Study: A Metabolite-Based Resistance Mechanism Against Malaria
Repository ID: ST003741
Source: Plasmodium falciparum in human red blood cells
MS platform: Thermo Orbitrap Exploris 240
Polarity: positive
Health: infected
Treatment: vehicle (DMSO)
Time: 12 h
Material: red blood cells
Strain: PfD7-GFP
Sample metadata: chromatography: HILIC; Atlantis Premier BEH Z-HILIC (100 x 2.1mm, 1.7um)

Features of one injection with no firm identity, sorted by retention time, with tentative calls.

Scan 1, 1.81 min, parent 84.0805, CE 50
42.0337 999 C2H4N+
49.6257 156
57.8832 140
64.9082 138
81.7604 133
ID: The ion is C5H10N+. May be an in-source fragment.

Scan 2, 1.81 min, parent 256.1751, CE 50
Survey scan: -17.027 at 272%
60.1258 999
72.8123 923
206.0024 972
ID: Ion formula probably C10H26NO6+. Another ion of the same compound would help confirm this. Much of the strong signal is not assigned to this ion.

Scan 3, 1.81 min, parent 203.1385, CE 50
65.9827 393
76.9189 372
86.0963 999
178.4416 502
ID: C9H19N2O3+; most likely C9H18N2O3 as [M+H]+. No structure assigned. Much of the strong signal is not assigned to this ion.

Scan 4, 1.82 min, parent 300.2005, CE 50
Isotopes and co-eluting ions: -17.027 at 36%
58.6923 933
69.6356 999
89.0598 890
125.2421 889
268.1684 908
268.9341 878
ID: Ion formula probably C12H30NO7+. Another ion of the same compound would help confirm this. Much of the strong signal is not assigned to this ion.

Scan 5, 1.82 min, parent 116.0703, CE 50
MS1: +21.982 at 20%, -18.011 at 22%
44.5497 105
45.2024 106
46.0766 107
51.1480 109
70.0650 999 C4H8N+
73.4610 106
85.8541 101
88.4065 103
116.0712 394 C5H10NO2+ precursor
ID: C5H10NO2+; most likely C5H9NO2 as [M+H]+. No structure assigned. A better scan would help confirm this.
Structure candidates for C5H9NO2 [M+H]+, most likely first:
- Proline, O=C(O)C1CCCN1: 0.32
- other: 0.68

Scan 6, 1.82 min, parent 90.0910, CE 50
44.0494 999 C2H6N+
50.9430 112
69.9194 120
72.0808 308 C4H10N+
84.0140 115
90.0913 275 C4H12NO+ precursor
ID: C4H12NO+; most likely C4H11NO as [M+H]+. No structure assigned. The spectrum may be mixed.
Structure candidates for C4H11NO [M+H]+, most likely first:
- Dimethylethanolamine, CN(C)CCO: 0.48
- 2-(ethylamino)ethanol, CCNCCO: 0.05
- other: 0.47

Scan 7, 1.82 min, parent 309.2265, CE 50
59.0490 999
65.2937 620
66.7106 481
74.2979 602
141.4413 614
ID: The ion is C15H33O6+. A better scan would help confirm this. Much of the strong signal is not assigned to this ion.

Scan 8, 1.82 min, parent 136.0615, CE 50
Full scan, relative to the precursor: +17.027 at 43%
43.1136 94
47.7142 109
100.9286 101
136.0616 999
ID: The ion is C5H6N5+. A better scan would help confirm this.

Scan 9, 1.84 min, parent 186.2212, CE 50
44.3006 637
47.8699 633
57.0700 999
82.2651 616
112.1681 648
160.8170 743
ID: The ion is C12H28N+. A better scan would help confirm this. Much of the strong signal is not assigned to this ion.

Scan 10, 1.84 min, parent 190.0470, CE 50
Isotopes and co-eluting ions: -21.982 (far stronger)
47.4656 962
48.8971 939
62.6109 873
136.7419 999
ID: The ion is C8H9NNaO3+. Another ion of the same compound would help confirm this. Much of the strong signal is not assigned to this ion.

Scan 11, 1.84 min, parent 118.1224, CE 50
59.0733 197
72.0806 989 C4H10N+
82.9392 136
86.0962 999 C5H12N+
118.1222 653 C6H16NO+ precursor
ID: C6H16NO+; most likely C6H15NO as [M+H]+. No structure assigned. The spectrum may be mixed.

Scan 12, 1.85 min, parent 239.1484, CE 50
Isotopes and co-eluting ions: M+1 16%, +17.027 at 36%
78.3018 186
81.3419 229
89.0595 999 C4H9O2+
97.0287 225 C5H5O2+
ID: Tentatively pentaethylene glycol, OCCOCCOCCOCCOCCO (C10H22O6, [M+H]+). A better scan would help confirm this.
Structure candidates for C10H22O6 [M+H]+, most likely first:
- pentaethylene glycol, OCCOCCOCCOCCOCCO: 0.63
- other: 0.37

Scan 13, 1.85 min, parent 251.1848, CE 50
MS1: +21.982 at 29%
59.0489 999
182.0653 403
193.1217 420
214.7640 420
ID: Ion formula probably C12H27O5+. Much of the strong signal is not assigned to this ion.

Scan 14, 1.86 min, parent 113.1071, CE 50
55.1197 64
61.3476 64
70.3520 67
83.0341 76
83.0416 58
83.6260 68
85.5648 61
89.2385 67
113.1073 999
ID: The ion is C6H13N2+. A better scan would help confirm this.

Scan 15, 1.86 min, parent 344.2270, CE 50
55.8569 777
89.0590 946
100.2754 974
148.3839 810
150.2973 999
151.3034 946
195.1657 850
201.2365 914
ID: Ion formula probably C14H34NO8+. Much of the strong signal is not assigned to this ion.
